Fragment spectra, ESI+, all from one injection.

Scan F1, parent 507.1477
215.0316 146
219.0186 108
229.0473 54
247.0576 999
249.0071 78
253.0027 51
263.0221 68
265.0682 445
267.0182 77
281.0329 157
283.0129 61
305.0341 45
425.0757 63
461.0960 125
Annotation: Ion formula probably C22H28NaO12+. This ion alone may not settle the call. RT = 2.6 min.
Fragment ions: 215.0316: C10H8NaO4+ | 229.0473: C11H10NaO4+ | 247.0576: C11H12NaO5+ | 265.0682: C11H14NaO6+

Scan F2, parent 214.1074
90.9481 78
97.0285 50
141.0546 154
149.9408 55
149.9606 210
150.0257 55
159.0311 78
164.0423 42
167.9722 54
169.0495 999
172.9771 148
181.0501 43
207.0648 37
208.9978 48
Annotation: Ion formula probably C10H16NO4+. RT = 2.7 min.
Fragment ions: 97.0285: C5H5O2+ | 141.0546: C7H9O3+ loss of C3H7NO | 169.0495: C8H9O4+ loss of C2H7N

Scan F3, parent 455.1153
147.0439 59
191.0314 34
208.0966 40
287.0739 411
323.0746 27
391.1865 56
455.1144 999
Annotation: The ion is C18H24NaO12+. This scan alone may not settle the call. RT = 2.7 min.
Fragment ions: 147.0439: C9H7O2+ | 191.0314: C8H8NaO4+ | 287.0739: C10H16NaO8+ | 323.0746: C13H16NaO8+ | 455.1144: precursor
Chance of each structure for C18H24O12 [M+Na]+: 0.20 COC(=O)c1cc(OC2OCC(O)C(OC3OCC(O)(CO)C3O)C2O)ccc1O | 0.80 not listed

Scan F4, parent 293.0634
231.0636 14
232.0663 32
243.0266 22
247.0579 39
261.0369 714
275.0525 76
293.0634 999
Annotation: Ion C12H14NaO7+, likely [M+Na]+ of C12H14O7; structure open. RT = 2.9 min.
Fragment ions: 247.0579: C11H12NaO5+ loss of CH2O2 | 261.0369: C11H10NaO6+ loss of CH4O | 275.0525: C12H12NaO6+ loss of H2O | 293.0634: precursor

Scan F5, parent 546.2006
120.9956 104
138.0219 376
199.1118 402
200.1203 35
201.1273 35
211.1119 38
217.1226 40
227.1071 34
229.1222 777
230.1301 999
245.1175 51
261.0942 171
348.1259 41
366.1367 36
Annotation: Formula candidates: C24H36NO11S+ (score 0.33, explains 92%). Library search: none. RT = 2.7 min

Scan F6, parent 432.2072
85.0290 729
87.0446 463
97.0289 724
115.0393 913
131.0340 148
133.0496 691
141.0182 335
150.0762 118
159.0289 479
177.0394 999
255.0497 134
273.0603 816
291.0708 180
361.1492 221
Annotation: Ion C16H34NO12+, likely [M+NH4]+ of C16H30O12; structure open. RT = 2.9 min.
Fragment ions: 85.0290: C4H5O2+ | 87.0446: C4H7O2+ | 97.0289: C5H5O2+ | 115.0393: C5H7O3+ | 131.0340: C5H7O4+ | 133.0496: C5H9O4+ | 141.0182: C6H5O4+ | 150.0762: C5H12NO4+ | 159.0289: C6H7O5+ | 177.0394: C6H9O6+ | 361.1492: C16H25O9+ loss of H9NO3

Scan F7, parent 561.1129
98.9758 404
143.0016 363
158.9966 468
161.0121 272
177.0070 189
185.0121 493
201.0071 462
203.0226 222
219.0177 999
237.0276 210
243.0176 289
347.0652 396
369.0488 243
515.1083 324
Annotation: Mass differences fit CH2O2 to 515.1083. Formula: undetermined. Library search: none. RT = 2.5 min

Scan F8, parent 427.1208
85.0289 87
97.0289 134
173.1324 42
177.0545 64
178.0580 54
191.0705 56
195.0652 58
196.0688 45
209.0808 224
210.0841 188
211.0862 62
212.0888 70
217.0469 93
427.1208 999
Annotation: Reads as calcium adduct ion (CaC17H27N2O6S+). RT = 2.8 min

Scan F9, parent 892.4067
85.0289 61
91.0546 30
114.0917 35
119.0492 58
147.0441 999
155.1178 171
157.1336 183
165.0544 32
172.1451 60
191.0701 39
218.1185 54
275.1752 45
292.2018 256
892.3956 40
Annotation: Ion formula probably C43H62N3O17+. RT = 2.7 min.
Fragment ions: 85.0289: C4H5O2+ | 119.0492: C8H7O+ | 147.0441: C9H7O2+ | 155.1178: C8H15N2O+ | 157.1336: C8H17N2O+ | 172.1451: C8H18N3O+ | 218.1185: C13H16NO2+ | 275.1752: C16H23N2O2+ | 292.2018: C16H26N3O2+

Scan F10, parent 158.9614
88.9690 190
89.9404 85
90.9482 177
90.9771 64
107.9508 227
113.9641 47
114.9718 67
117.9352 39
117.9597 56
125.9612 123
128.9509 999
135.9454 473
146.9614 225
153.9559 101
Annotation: Likely inorganic or metal-containing ion. RT = 2.6 min

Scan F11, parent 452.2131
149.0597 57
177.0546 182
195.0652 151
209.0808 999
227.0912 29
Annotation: Tentatively 7-O-Ethylmorroniside, CCOC1CC2C(C(=O)OC)=COC(OC3OC(CO)C(O)C(O)C3O)C2C(C)O1 or a related isomer (C19H30O11, [M+NH4]+). Likely class: Prenol lipids. RT = 2.8 min.
Fragment ions: 149.0597: C9H9O2+ | 177.0546: C10H9O3+ | 195.0652: C10H11O4+ | 209.0808: C11H13O4+
Chance of each structure for C19H30O11 [M+NH4]+: 0.36 7-O-Ethylmorroniside, CCOC1CC2C(C(=O)OC)=COC(OC3OC(CO)C(O)C(O)C3O)C2C(C)O1 | 0.04 Secologanin dimethyl acetal, C=CC1C(OC2OC(CO)C(O)C(O)C2O)OC=C(C(=O)OC)C1CC(OC)OC | 0.04 CCOC1CC(C)(O)C2C(OC3OC(CO)C(O)C(O)C3O)OC=C(C(=O)OC)C12 (in silico) | 0.03 CCOC1(C)CC(O)C2C(C(=O)OC)=COC(OC3OC(CO)C(O)C(O)C3O)C21 (in silico) | 0.53 not listed

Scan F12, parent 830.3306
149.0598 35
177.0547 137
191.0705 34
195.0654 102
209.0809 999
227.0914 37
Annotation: Ion formula probably C34H56NO22+. This ion alone may not settle the call. RT = 2.9 min.
Fragment ions: 177.0547: C10H9O3+ | 195.0654: C10H11O4+ | 209.0809: C11H13O4+

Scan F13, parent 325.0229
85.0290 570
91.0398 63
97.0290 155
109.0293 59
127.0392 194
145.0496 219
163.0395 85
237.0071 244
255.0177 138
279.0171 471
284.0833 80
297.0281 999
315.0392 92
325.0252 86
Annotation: Mass differences fit CO to 297.0281, CH2O2 to 279.0171. Formula candidates: C10H13O10S+ (score 0.65, explains 71%). If right, neutral C10H12O10S, [M+H]+. Under C10H13O10S+: peaks explained: 297.0281 C9H13O9S+, 279.0171 C9H11O8S+, 255.0177 C7H11O8S+, 237.0071 C7H9O7S+, 163.0395 C9H7O3+, 145.0496 C6H9O4+, 127.0392 C6H7O3+, 109.0293 C6H5O2+, 97.0290 C5H5O2+, 91.0398 C3H7O3+, 85.0290 C4H5O2+. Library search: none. RT = 2.7 min

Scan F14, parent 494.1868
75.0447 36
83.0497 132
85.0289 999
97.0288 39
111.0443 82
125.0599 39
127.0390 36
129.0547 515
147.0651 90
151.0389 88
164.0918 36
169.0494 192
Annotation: Tentatively COc1cc(C(=O)O)ccc1OC1OC(CO)C(O)C(O)C1OC1OC(C)C(O)C(O)C1O or a related isomer (C20H28O13, [M+NH4]+). Likely class: Tannins. RT = 2.5 min.
Fragment ions: 83.0497: C5H7O+ | 85.0289: C4H5O2+ | 111.0443: C6H7O2+ | 129.0547: C6H9O3+ | 147.0651: C6H11O4+ | 151.0389: C8H7O3+ | 169.0494: C8H9O4+

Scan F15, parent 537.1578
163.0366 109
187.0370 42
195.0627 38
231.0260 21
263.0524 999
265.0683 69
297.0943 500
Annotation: Ion C23H30NaO13+, likely [M+Na]+ of C23H30O13; structure open. RT = 2.7 min.
Fragment ions: 163.0366: C7H8NaO3+ | 187.0370: C9H8NaO3+ | 263.0524: C11H12NaO6+ | 265.0683: C11H14NaO6+ | 297.0943: C12H18NaO7+

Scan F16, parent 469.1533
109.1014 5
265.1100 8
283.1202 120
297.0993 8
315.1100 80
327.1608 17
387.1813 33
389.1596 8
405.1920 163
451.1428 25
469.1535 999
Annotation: Mass differences fit H2O to 451.1428. Formula candidates: C23H25N4O5S+ (score 0.14, explains 87%). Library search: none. RT = 2.8 min

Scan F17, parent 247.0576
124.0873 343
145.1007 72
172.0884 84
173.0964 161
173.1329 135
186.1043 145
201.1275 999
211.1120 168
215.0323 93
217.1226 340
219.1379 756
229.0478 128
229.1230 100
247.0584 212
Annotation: The ion is C11H12NaO5+. This ion alone may not settle the call. Some main peaks are unassigned, so the spectrum may be mixed. RT = 2.5 min

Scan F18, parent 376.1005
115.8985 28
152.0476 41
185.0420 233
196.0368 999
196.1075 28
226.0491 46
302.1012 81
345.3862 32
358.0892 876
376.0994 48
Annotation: Ion formula probably C16H19NNaO8+. RT = 2.3 min.
Fragment ions: 152.0476: C9H7NNa+ | 185.0420: C6H10NaO5+ | 196.0368: C10H7NNaO2+ | 302.1012: C14H17NNaO5+ loss of C2H2O3 | 376.0994: precursor
Chance of each structure for C16H19NO8 [M+Na]+: 0.16 O=C(O)C(O)c1cn(C2OC(CO)C(O)C(O)C2O)c2ccccc12 (in silico) | 0.84 not listed

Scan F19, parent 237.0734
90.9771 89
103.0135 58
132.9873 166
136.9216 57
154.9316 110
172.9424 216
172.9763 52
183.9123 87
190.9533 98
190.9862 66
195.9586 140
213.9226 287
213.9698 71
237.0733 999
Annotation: Likely inorganic or metal-containing ion. RT = 2.3 min

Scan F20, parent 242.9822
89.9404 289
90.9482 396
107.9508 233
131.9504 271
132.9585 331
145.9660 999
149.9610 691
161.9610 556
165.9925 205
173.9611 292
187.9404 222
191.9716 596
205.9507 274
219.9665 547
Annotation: Likely inorganic or metal-containing ion. RT = 2.4 min

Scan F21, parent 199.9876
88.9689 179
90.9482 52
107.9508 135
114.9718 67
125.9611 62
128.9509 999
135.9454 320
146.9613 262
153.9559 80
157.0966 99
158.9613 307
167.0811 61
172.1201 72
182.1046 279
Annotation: Likely inorganic or metal-containing ion. RT = 2.7 min

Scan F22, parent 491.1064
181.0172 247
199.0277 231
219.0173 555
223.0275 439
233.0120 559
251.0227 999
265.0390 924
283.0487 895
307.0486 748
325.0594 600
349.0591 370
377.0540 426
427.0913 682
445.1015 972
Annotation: Likely metal adduct ion. RT = 2.9 min

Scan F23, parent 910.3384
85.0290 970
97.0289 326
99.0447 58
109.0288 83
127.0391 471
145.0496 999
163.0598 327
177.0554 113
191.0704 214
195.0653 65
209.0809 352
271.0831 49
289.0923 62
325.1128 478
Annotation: Ion C35H60NO26+, likely [M+NH4]+ of C35H56O26; structure open. RT = 2.6 min.
Fragment ions: 85.0290: C4H5O2+ | 97.0289: C5H5O2+ | 99.0447: C5H7O2+ | 109.0288: C6H5O2+ | 127.0391: C6H7O3+ | 145.0496: C6H9O4+ | 163.0598: C6H11O5+ | 177.0554: C10H9O3+ | 191.0704: C11H11O3+ | 195.0653: C10H11O4+ | 209.0809: C11H13O4+ | 289.0923: C12H17O8+ | 325.1128: C12H21O10+

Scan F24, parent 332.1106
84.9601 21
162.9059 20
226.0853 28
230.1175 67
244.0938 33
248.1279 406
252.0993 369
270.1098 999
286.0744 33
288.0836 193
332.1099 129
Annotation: Ion formula probably C15H19NNaO6+. RT = 2.4 min.
Fragment ions: 230.1175: C14H16NO2+ | 248.1279: C14H18NO3+ loss of CHNaO3 | 252.0993: C14H15NNaO2+ loss of CH4O4 | 270.1098: C14H17NNaO3+ loss of CH2O3 | 332.1099: precursor

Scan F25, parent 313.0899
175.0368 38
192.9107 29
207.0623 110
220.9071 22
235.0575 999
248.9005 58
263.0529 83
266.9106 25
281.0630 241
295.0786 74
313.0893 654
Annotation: Formula: undetermined. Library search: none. RT = 2.5 min

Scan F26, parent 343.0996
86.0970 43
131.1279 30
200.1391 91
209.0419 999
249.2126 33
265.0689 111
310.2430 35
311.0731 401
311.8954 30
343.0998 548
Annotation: Ion C13H20NaO9+, likely [M+Na]+ of C13H20O9; structure open. RT = 2.4 min.
Fragment ions: 209.0419: C8H10NaO5+ | 265.0689: C11H14NaO6+ loss of C2H6O3 | 343.0998: precursor
Chance of each structure for C13H20O9 [M+Na]+: 0.07 COC1OC(CO)C(OC(C)=O)C(OC(C)=O)C1OC(C)=O | 0.05 COC1OC(COC(C)=O)C(O)C(OC(C)=O)C1OC(C)=O | 0.04 COC1(C(C)=O)OC(CO)C(O)C(O)C1(OC(C)=O)C(C)=O | 0.84 not listed

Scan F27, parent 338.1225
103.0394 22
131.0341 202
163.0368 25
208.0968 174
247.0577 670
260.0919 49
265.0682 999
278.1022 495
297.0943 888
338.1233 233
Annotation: Mass differences fit C2H4O2 to 278.1022. Low-mass fragments fit 131.0341 C5H7O4+. Formula: undetermined. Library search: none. RT = 2.8 min

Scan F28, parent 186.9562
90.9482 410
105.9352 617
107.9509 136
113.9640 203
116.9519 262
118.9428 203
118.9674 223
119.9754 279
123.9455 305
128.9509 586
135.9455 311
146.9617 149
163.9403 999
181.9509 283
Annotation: Likely inorganic or metal-containing ion. RT = 2.5 min

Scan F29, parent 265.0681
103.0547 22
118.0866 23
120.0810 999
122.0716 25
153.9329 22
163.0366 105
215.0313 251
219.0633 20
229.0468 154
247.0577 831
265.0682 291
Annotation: Mass differences fit H2O to 247.0577, 2 H2O to 229.0468. Formula candidates: C9H17N2O3S2+ (score 0.11, explains 73%). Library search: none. RT = 2.4 min

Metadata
Organism or sample type: Stachytarpheta cayennensis
Acquired on: Q Exactive
Preparation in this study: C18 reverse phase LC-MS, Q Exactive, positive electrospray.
Material: plant
Extract: methanol-water (4:1)
Method: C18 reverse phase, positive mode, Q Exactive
Latitude and longitude as deposited: 21.63 N, 158.05 W
Project: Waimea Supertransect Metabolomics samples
